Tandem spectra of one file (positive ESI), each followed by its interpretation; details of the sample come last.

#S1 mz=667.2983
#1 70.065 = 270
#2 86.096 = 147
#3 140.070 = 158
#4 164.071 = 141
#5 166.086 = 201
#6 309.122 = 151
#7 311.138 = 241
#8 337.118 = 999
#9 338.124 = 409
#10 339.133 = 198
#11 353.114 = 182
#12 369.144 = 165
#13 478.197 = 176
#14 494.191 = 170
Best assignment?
Tentative composition C34H43N4O10+. Observed at 2.7 min.
Peak formulas, by exact mass: m/z 494.191 C26H28N3O7+ (C8H15NO3 lost) | m/z 478.197 C26H28N3O6+ (C8H15NO4 lost) | m/z 369.144 C20H21N2O5+ | m/z 353.114 C19H17N2O5+ | m/z 339.133 C19H19N2O4+ | m/z 337.118 C19H17N2O4+ | m/z 311.138 C18H19N2O3+ | m/z 309.122 C18H17N2O3+ | m/z 166.086 C9H12NO2+ | m/z 164.071 C9H10NO2+ | m/z 140.070 C7H10NO2+ | m/z 86.096 C5H12N+ | m/z 70.065 C4H8N+

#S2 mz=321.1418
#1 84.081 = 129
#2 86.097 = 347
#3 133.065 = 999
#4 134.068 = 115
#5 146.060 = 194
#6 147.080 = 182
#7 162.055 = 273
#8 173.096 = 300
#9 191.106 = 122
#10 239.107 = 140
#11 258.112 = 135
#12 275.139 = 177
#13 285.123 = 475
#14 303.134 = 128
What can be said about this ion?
Tentative composition C16H21N2O5+. Observed at 2.7 min.
Peak formulas, by exact mass: m/z 303.134 C16H19N2O4+ (H2O lost) | m/z 285.123 C16H17N2O3+ (2 H2O lost) | m/z 275.139 C15H19N2O3+ (CH2O2 lost) | m/z 258.112 C15H16NO3+ (CH5NO2 lost) | m/z 191.106 C12H15O2+ (C4H6N2O3 lost) | m/z 173.096 C12H13O+ (C4H8N2O4 lost) | m/z 162.055 C9H8NO2+ (C7H13NO3 lost) | m/z 147.080 C10H11O+ (C6H10N2O4 lost) | m/z 146.060 C9H8NO+ (C7H13NO4 lost) | m/z 133.065 C9H9O+ (C7H12N2O4 lost) | m/z 86.097 C5H12N+ | m/z 84.081 C5H10N+

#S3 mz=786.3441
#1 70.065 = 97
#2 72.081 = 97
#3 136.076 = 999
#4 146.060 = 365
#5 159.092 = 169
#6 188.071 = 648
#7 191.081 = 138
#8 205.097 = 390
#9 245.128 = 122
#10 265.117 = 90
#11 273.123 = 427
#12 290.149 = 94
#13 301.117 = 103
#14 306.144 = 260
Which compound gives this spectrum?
By mass alone: 159.092 C10H11N2+, 72.081 C4H10N+, 70.065 C4H8N+. Commonly read as 159.092 (tryptophan immonium), though other structures fit. Observed at 2.7 min.

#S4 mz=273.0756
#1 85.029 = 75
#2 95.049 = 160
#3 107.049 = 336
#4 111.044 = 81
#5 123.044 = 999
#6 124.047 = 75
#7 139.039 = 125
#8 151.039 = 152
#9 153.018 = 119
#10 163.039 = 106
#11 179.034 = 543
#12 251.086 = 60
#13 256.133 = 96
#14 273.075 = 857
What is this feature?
[M+H]+ of C15H12O5; a weak lead is BIDD:ER0071, O=C1c2c(O)cc(O)cc2OCC1c1ccc(O)cc1 or something close to it. Class: Isoflavonoids. Observed at 2.8 min.
Peak formulas, by exact mass: m/z 273.075 C15H13O5+ (precursor) | m/z 179.034 C9H7O4+ (C6H6O lost) | m/z 163.039 C9H7O3+ (C6H6O2 lost) | m/z 153.018 C7H5O4+ (C8H8O lost) | m/z 151.039 C8H7O3+ (C7H6O2 lost) | m/z 139.039 C7H7O3+ (C8H6O2 lost) | m/z 123.044 C7H7O2+ (C8H6O3 lost) | m/z 111.044 C6H7O2+ (C9H6O3 lost) | m/z 107.049 C7H7O+ (C8H6O4 lost) | m/z 95.049 C6H7O+ (C9H6O4 lost) | m/z 85.029 C4H5O2+ (C11H8O3 lost)
Chance of each structure for C15H12O5 [M+H]+: 0.27 BIDD:ER0071, O=C1c2c(O)cc(O)cc2OCC1c1ccc(O)cc1 | 0.23 6-Hydroxydihydrodaidzein, O=C1c2cc(O)c(O)cc2OCC1c1ccc(O)cc1 | 0.07 7,8-dihydroxy-3-(4-hydroxyphenyl)-3,4-dihydrochromen-2-one, O=C1Oc2c(ccc(O)c2O)CC1c1ccc(O)cc1 | 0.05 8-Hydroxydihydrodaidzein, O=C1c2ccc(O)c(O)c2OCC1c1ccc(O)cc1 | 0.38 not listed

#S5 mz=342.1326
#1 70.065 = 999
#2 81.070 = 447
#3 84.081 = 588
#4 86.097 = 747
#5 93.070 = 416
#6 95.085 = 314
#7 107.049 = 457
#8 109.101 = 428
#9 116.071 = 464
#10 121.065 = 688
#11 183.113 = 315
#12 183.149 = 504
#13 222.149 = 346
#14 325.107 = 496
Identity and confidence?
C19H20NO5+; most likely C19H19NO5 as [M+H]+. No structure assigned. This scan alone may not settle the call. Observed at 2.7 min.
Peak formulas, by exact mass: m/z 325.107 C19H17O5+ (NH3 lost) | m/z 121.065 C8H9O+ | m/z 116.071 C5H10NO2+ | m/z 109.101 C8H13+ | m/z 107.049 C7H7O+ | m/z 95.085 C7H11+ | m/z 93.070 C7H9+ | m/z 86.097 C5H12N+ | m/z 84.081 C5H10N+ | m/z 81.070 C6H9+ | m/z 70.065 C4H8N+
Chance of each structure for C19H19NO5 [M+H]+: 0.30 O=C1CC(c2ccc(O)cc2)Oc2cc(O)c(C3CCCN3)c(O)c21 | 0.05 O=C1c2c(cc(O)c(C3CCCN3)c2O)OCC1c1ccc(O)cc1 (in silico) | 0.65 not listed

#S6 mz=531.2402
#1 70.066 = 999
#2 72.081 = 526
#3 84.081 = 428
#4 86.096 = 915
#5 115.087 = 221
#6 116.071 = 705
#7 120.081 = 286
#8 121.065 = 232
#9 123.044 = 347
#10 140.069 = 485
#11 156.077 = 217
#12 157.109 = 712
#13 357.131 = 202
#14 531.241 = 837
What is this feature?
Tentative composition C26H35N4O8+. Observed at 2.6 min.
Peak formulas, by exact mass: m/z 531.241 C26H35N4O8+ (precursor) | m/z 157.109 C6H13N4O+ | m/z 156.077 C6H10N3O2+ | m/z 140.069 C5H8N4O+• | m/z 123.044 C7H7O2+ | m/z 121.065 C8H9O+ | m/z 120.081 C8H10N+ | m/z 116.071 C5H10NO2+ | m/z 115.087 C5H11N2O+ | m/z 86.096 C5H12N+ | m/z 84.081 C5H10N+ | m/z 72.081 C4H10N+ | m/z 70.066 C4H8N+

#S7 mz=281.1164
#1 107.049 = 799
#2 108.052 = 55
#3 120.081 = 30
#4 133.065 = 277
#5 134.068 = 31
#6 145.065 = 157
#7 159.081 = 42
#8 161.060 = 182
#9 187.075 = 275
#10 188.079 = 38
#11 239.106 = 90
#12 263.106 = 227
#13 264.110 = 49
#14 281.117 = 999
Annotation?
The ion is C18H17O3+. Observed at 2.8 min.
Peak formulas, by exact mass: m/z 281.117 C18H17O3+ (precursor) | m/z 263.106 C18H15O2+ (H2O lost) | m/z 239.106 C16H15O2+ (C2H2O lost) | m/z 187.075 C12H11O2+ (C6H6O lost) | m/z 161.060 C10H9O2+ (C8H8O lost) | m/z 159.081 C11H11O+ (C7H6O2 lost) | m/z 145.065 C10H9O+ (C8H8O2 lost) | m/z 133.065 C9H9O+ (C9H8O2 lost) | m/z 107.049 C7H7O+ (C11H10O2 lost)
Chance of each structure: 0.24 Enterolactone, O=C1OCC(Cc2cccc(O)c2)C1Cc1cccc(O)c1 as [M+H-H2O]+ | 0.09 O=CC(=Cc1ccc(O)cc1)CC=Cc1ccc(O)cc1 as [M+H]+ | 0.67 not listed

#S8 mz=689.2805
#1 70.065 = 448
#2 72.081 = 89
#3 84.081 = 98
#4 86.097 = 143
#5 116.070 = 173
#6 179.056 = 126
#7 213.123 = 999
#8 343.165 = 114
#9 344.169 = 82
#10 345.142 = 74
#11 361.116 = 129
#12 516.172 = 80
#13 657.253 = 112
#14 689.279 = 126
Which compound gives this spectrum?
Tentative composition C34H42N4NaO10+. This ion alone may not settle the call. Observed at 2.7 min.
Peak formulas, by exact mass: m/z 689.279 C34H42N4NaO10+ (precursor) | m/z 657.253 C33H38N4NaO9+ (CH4O lost) | m/z 516.172 C26H27N3NaO7+ (C8H15NO3 lost) | m/z 116.070 C5H10NO2+ | m/z 86.097 C5H12N+ | m/z 84.081 C5H10N+ | m/z 72.081 C4H10N+ | m/z 70.065 C4H8N+

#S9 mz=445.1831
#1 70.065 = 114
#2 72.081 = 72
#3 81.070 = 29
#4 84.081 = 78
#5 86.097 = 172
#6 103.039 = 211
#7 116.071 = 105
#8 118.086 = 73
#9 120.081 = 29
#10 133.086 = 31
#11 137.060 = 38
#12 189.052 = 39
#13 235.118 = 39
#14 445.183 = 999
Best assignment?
By mass alone: 120.081 C8H10N+, 118.086 C5H12NO2+, 116.071 C5H10NO2+, 103.039 C4H7O3+, 86.097 C5H12N+, 84.081 C5H10N+, 81.070 C6H9+, 72.081 C4H10N+, 70.065 C4H8N+. Commonly read as 86.097 (leucine or isoleucine immonium), 84.081 (lysine or pipecolate immonium), 70.065 (proline immonium), though other structures fit. Observed at 2.8 min.

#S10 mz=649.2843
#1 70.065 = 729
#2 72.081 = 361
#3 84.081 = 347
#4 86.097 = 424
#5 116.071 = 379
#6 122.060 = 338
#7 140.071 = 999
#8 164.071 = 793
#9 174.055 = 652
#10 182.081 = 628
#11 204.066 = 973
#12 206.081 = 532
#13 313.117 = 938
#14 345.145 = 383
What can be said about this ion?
By mass alone: 116.071 C5H10NO2+, 86.097 C5H12N+, 84.081 C5H10N+, 72.081 C4H10N+, 70.065 C4H8N+. Commonly read as 86.097 (leucine or isoleucine immonium), 84.081 (lysine or pipecolate immonium), 70.065 (proline immonium), though other structures fit. Observed at 2.7 min.

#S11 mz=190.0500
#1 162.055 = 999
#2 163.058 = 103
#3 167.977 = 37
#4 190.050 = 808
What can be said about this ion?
Likely Kynurenic acid, O=C(O)c1cc(=O)c2ccccc2[nH]1 (C10H7NO3, [M+H]+). Class: Quinolines and derivatives. Observed at 2.7 min.
Peak formulas, by exact mass: m/z 190.050 C10H8NO3+ (precursor) | m/z 162.055 C9H8NO2+ (CO lost)
Chance of each structure for C10H7NO3 [M+H]+: 0.79 Kynurenic acid, O=C(O)c1cc(=O)c2ccccc2[nH]1 | 0.05 8-hydroxy-2-quinolinecarboxylic acid, O=C(O)c1ccc2cccc(O)c2n1 | 0.16 not listed

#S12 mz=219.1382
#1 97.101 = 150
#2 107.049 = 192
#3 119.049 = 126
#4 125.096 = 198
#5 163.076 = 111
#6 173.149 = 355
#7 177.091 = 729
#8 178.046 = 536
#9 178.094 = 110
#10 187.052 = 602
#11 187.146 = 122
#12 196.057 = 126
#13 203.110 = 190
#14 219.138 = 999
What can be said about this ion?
Precursor loses C3H6 to 177.091, C4H8 to 163.076. By mass alone: 97.101 C7H13+. Observed at 2.8 min.

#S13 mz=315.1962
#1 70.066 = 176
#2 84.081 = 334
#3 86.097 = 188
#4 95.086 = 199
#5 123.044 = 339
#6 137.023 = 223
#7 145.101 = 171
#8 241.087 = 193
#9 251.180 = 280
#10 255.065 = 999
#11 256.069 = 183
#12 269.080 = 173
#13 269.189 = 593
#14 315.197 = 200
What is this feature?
Precursor loses CH2O2 to 269.189, CH2O2 + H2O to 251.180. By mass alone: 145.101 C11H13+, 95.086 C7H11+, 86.097 C5H12N+, 84.081 C5H10N+, 70.066 C4H8N+. Commonly read as 86.097 (leucine or isoleucine immonium), 84.081 (lysine or pipecolate immonium), 70.066 (proline immonium), though other structures fit. Observed at 2.7 min.

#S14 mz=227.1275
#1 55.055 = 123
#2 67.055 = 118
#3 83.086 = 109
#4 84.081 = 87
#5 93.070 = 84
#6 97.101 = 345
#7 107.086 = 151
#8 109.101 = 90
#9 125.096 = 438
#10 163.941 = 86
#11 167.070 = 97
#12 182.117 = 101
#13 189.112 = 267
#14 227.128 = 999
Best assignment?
By mass alone: 109.101 C8H13+, 107.086 C8H11+, 97.101 C7H13+, 93.070 C7H9+, 84.081 C5H10N+, 83.086 C6H11+, 67.055 C5H7+, 55.055 C4H7+. Commonly read as 84.081 (lysine or pipecolate immonium), though other structures fit. Observed at 2.6 min.

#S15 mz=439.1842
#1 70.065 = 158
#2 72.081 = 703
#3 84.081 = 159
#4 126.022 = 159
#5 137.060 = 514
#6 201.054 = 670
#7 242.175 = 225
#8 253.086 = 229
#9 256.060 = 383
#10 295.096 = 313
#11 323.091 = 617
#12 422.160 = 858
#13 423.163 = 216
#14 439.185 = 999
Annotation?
C24H27N2O6+; most likely C24H26N2O6 as [M+H]+. No structure assigned. Observed at 2.6 min.
Peak formulas, by exact mass: m/z 439.185 C24H27N2O6+ (precursor) | m/z 422.160 C24H24NO6+ (NH3 lost) | m/z 323.091 C19H15O5+ (C5H12N2O lost) | m/z 295.096 C18H15O4+ (C6H12N2O2 lost) | m/z 256.060 C14H10NO4+ (C10H17NO2 lost) | m/z 253.086 C16H13O3+ (C8H14N2O3 lost) | m/z 201.054 C12H9O3+ | m/z 137.060 C8H9O2+ | m/z 84.081 C5H10N+ | m/z 72.081 C4H10N+ | m/z 70.065 C4H8N+

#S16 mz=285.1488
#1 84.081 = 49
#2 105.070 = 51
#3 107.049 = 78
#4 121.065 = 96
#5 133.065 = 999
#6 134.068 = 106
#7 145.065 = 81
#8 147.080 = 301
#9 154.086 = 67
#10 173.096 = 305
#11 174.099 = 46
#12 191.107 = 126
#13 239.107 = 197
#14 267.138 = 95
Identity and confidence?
C18H21O3+; most likely C18H20O3 as [M+H]+. No structure assigned. Observed at 2.7 min.
Peak formulas, by exact mass: m/z 267.138 C18H19O2+ (H2O lost) | m/z 239.107 C16H15O2+ (C2H6O lost) | m/z 191.107 C12H15O2+ (C6H6O lost) | m/z 173.096 C12H13O+ (C6H8O2 lost) | m/z 147.080 C10H11O+ (C8H10O2 lost) | m/z 145.065 C10H9O+ (C8H12O2 lost) | m/z 133.065 C9H9O+ (C9H12O2 lost) | m/z 121.065 C8H9O+ (C10H12O2 lost) | m/z 107.049 C7H7O+ (C11H14O2 lost) | m/z 105.070 C8H9+ (C10H12O3 lost)
Chance of each structure: 0.07 CC1c2cc(CCCO)ccc2OC1c1ccc(O)cc1 as [M+H]+ | 0.05 Enterodiol, OCC(Cc1cccc(O)c1)C(CO)Cc1cccc(O)c1 as [M+H-H2O]+ | 0.88 not listed

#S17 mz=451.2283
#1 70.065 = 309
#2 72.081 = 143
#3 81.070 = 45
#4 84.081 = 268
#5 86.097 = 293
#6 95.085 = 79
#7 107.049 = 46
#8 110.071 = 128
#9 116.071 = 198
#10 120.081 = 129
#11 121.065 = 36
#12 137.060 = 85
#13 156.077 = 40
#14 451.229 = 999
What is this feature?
By mass alone: 120.081 C8H10N+, 116.071 C5H10NO2+, 95.085 C7H11+, 86.097 C5H12N+, 84.081 C5H10N+, 81.070 C6H9+, 72.081 C4H10N+, 70.065 C4H8N+. Commonly read as 120.081 (phenylalanine immonium), 86.097 (leucine or isoleucine immonium), 84.081 (lysine or pipecolate immonium), though other structures fit. Observed at 2.7 min.

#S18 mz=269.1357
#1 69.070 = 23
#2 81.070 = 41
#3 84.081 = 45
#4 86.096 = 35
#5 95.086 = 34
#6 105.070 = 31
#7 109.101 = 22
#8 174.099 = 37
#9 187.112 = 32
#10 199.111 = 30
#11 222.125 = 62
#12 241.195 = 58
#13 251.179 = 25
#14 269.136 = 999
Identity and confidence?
By mass alone: 109.101 C8H13+, 105.070 C8H9+, 95.086 C7H11+, 86.096 C5H12N+, 84.081 C5H10N+, 81.070 C6H9+, 69.070 C5H9+. Commonly read as 86.096 (leucine or isoleucine immonium), 84.081 (lysine or pipecolate immonium), though other structures fit. Observed at 2.7 min.

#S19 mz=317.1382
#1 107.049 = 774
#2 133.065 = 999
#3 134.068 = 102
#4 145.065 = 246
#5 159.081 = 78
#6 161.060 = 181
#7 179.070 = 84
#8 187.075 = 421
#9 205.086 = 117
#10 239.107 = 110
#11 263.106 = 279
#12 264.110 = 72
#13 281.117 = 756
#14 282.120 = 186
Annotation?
C18H21O5+; most likely C18H20O5 as [M+H]+. No structure assigned. Observed at 2.8 min.
Peak formulas, by exact mass: m/z 281.117 C18H17O3+ (2 H2O lost) | m/z 263.106 C18H15O2+ (3 H2O lost) | m/z 239.107 C16H15O2+ (C2H6O3 lost) | m/z 205.086 C12H13O3+ (C6H8O2 lost) | m/z 187.075 C12H11O2+ (C6H10O3 lost) | m/z 179.070 C10H11O3+ (C8H10O2 lost) | m/z 161.060 C10H9O2+ (C8H12O3 lost) | m/z 159.081 C11H11O+ (C7H10O4 lost) | m/z 145.065 C10H9O+ (C8H12O4 lost) | m/z 133.065 C9H9O+ (C9H12O4 lost) | m/z 107.049 C7H7O+

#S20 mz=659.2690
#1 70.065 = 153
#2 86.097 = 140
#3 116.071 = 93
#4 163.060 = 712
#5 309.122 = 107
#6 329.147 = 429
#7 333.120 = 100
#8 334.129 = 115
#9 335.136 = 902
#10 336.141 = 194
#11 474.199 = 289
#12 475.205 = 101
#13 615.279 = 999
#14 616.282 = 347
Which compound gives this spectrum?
Tentative composition C33H40N4NaO9+. Class: Tetrapyrroles and derivatives. Observed at 2.6 min.
Peak formulas, by exact mass: m/z 615.279 C32H40N4NaO7+ (CO2 lost) | m/z 334.129 C17H20NO6+ | m/z 116.071 C5H10NO2+ | m/z 86.097 C5H12N+ | m/z 70.065 C4H8N+

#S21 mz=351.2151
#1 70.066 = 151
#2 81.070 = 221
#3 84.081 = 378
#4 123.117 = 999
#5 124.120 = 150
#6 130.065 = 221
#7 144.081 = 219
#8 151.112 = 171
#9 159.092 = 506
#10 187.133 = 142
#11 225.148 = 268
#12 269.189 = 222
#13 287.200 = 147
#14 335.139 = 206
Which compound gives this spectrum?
Precursor loses CH2O2 + H2O to 287.200. By mass alone: 144.081 C10H10N+, 130.065 C9H8N+, 123.117 C9H15+, 84.081 C5H10N+, 81.070 C6H9+, 70.066 C4H8N+. Commonly read as 130.065 (indole methylene), 84.081 (lysine or pipecolate immonium), 70.066 (proline immonium), though other structures fit. Observed at 2.7 min.

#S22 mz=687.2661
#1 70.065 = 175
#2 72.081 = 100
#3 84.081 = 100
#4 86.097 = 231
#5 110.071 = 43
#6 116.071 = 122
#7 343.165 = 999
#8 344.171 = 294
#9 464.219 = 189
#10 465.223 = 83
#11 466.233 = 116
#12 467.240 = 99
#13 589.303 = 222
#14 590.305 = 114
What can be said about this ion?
Tentative composition C34H40N4NaO10+. This ion alone may not settle the call. Observed at 2.7 min.
Peak formulas, by exact mass: m/z 116.071 C5H10NO2+ | m/z 110.071 C5H8N3+ | m/z 86.097 C5H12N+ | m/z 84.081 C5H10N+ | m/z 72.081 C4H10N+ | m/z 70.065 C4H8N+

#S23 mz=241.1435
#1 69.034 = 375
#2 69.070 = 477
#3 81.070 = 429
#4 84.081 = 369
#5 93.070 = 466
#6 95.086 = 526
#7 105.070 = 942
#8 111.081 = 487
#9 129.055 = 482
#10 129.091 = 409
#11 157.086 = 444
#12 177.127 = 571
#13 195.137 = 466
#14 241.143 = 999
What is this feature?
Precursor loses CH2O2 to 195.137, CH2O2 + H2O to 177.127, C6H10O4 to 95.086. By mass alone: 105.070 C8H9+, 95.086 C7H11+, 93.070 C7H9+, 84.081 C5H10N+, 81.070 C6H9+, 69.070 C5H9+. Commonly read as 84.081 (lysine or pipecolate immonium), though other structures fit. Observed at 2.7 min.

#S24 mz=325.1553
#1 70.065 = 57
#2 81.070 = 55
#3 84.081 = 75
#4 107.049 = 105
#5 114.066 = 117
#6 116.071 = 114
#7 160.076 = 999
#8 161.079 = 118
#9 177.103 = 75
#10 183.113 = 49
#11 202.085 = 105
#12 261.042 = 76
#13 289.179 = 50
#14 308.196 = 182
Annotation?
By mass alone: 116.071 C5H10NO2+, 84.081 C5H10N+, 81.070 C6H9+, 70.065 C4H8N+. Observed at 2.7 min.

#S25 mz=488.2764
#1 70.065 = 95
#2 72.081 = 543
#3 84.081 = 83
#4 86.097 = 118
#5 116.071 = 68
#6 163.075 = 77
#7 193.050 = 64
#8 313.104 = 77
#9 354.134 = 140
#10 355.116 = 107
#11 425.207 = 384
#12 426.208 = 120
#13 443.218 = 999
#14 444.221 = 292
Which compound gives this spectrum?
Precursor loses C2H7N to 443.218. By mass alone: 116.071 C5H10NO2+, 86.097 C5H12N+, 84.081 C5H10N+, 72.081 C4H10N+, 70.065 C4H8N+. Observed at 2.7 min.

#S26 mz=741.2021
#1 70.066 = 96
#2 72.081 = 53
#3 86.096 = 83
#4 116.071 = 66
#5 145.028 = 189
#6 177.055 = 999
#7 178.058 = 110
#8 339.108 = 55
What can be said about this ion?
[M+H]+ of C36H36O17; probably COc1cc(C=CC(=O)OC2C(OC3COC(c4c(O)cc5oc(-c6ccc(O)cc6)cc(=O)c5c4O)C(O)C3O)OC(CO)C(O)C2O)ccc1O or a near isomer. Observed at 2.7 min.
Peak formulas, by exact mass: m/z 339.108 C16H19O8+ | m/z 177.055 C10H9O3+ | m/z 145.028 C9H5O2+
Chance of each structure for C36H36O17 [M+H]+: 0.17 COc1cc(C=CC(=O)OC2C(OC3COC(c4c(O)cc5oc(-c6ccc(O)cc6)cc(=O)c5c4O)C(O)C3O)OC(CO)C(O)C2O)ccc1O | 0.83 not listed

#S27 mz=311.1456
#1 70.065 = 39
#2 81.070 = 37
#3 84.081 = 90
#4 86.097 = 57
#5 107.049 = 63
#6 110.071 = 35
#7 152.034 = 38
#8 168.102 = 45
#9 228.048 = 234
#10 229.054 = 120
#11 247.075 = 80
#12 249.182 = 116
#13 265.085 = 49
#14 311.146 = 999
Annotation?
By mass alone: 86.097 C5H12N+, 84.081 C5H10N+, 81.070 C6H9+, 70.065 C4H8N+. Commonly read as 86.097 (leucine or isoleucine immonium), 84.081 (lysine or pipecolate immonium), 70.065 (proline immonium), though other structures fit. Observed at 2.7 min.

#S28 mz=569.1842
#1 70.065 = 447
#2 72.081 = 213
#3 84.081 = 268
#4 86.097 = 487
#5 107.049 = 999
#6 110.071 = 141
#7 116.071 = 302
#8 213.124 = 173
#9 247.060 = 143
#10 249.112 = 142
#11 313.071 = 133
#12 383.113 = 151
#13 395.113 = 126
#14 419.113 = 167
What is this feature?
By mass alone: 116.071 C5H10NO2+, 86.097 C5H12N+, 84.081 C5H10N+, 72.081 C4H10N+, 70.065 C4H8N+. Commonly read as 86.097 (leucine or isoleucine immonium), 84.081 (lysine or pipecolate immonium), 70.065 (proline immonium), though other structures fit. Observed at 2.7 min.

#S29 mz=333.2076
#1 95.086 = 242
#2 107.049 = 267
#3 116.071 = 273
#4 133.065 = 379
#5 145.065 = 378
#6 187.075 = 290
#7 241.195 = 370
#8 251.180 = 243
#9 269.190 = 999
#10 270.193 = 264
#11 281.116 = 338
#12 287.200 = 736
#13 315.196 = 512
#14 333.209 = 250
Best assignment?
Precursor loses H2O to 315.196. By mass alone: 116.071 C5H10NO2+, 95.086 C7H11+. Observed at 2.7 min.

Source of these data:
Species: Mus musculus
MS platform: Q Exactive
Study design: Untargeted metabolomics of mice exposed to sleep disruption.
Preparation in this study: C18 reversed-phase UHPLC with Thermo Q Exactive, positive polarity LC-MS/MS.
Treatment: sleep disruption (group not specified)
Strain: C57BL/6N
Method: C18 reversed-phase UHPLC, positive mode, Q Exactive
Dataset: ONR MouseStudy
